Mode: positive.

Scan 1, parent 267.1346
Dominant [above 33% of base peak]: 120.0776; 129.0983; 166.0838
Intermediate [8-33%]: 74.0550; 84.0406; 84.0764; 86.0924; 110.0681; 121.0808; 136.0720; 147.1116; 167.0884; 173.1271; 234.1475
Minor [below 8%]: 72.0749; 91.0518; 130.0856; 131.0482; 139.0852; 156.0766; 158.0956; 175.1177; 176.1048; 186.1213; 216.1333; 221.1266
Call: C13H19N2O4+; most likely C13H18N2O4 as [M+H]+. No structure assigned. tR 85 s.

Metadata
Organism or sample type: Homo sapiens
MS platform: maXis
This injection: method: Bruker maXis Impact II, C18 reversed-phase LC-MS/MS; material: sputum; extract: ethyl acetate and methanol; clinical group: cystic fibrosis
Dataset: Longitudinal CF Sputum Samples
